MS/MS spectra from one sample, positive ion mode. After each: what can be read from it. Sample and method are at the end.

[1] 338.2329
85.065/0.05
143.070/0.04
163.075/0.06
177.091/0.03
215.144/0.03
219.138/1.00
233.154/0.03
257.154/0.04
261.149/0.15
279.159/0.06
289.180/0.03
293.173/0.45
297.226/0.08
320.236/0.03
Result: Peaks explained: 279.159 C16H23O4+, 261.149 C16H21O3+, 219.138 C14H19O2+, 163.075 C10H11O2+. Best ion formula, uncertain: C19H32NO4+. (p = 0.87). RT = 10.6 min

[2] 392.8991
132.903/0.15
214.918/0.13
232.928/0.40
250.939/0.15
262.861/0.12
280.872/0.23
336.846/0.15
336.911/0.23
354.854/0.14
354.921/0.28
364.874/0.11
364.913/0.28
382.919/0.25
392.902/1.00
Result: Likely inorganic or metal-containing ion. (p = 0.65). RT = 0.6 min

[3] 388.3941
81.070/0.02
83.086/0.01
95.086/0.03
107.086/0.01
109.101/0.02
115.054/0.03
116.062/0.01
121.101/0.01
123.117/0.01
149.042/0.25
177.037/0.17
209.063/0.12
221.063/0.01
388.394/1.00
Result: Fragments with one fitting formula: 115.054 C9H7+, 109.101 C8H13+, 95.086 C7H11+, 81.070 C6H9+. Formula: undetermined. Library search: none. RT = 10.3 min

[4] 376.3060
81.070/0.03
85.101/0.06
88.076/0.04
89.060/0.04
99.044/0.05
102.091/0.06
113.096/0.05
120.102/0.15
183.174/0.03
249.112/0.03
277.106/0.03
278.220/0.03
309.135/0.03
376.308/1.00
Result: Fragments: 120.102 C5H14NO2+, 102.091 C5H12NO+, 99.044 C5H7O2+, 85.101 C6H13+. Best ion formula, uncertain: C20H42NO5+. (p = 0.57). RT = 7.1 min

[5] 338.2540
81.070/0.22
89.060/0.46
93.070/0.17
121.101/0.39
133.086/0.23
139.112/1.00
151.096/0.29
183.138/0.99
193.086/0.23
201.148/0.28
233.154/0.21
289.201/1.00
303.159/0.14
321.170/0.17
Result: Candidate ion formulas, none certain: C16H36NO6+ (score 0.79, explains 75%). Top candidate: [M+NH4]+ of C16H32O6. If C16H36NO6+: assigned ions: 289.201 C15H29O5+, 183.138 C11H19O2+, 151.096 C6H15O4+, 139.112 C9H15O+, 121.101 C9H13+, 89.060 C4H9O2+. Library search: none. RT = 8.2 min

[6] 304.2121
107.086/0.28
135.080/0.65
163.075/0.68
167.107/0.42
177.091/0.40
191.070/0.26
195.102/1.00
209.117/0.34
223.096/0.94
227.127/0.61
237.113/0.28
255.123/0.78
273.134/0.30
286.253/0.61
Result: Formula: undetermined. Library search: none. RT = 8.3 min

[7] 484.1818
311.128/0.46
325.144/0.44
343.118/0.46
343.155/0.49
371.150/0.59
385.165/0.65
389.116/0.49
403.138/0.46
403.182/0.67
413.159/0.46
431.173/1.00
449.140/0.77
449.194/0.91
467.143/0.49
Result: Assigned ions: 371.150 C21H23O6+, 343.155 C20H23O5+. Best ion formula, uncertain: C22H30NO11+. (p = 0.81). RT = 5.5 min

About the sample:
Source given for the study: environmental samples
Instrument: Q Exactive
Study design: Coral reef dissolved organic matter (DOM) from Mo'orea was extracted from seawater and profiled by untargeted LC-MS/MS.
Material: seawater DOM (PPL extract)
Setting: coral reef, Mo'orea
Method: Q Exactive LC-MS/MS, PPL extract
Title: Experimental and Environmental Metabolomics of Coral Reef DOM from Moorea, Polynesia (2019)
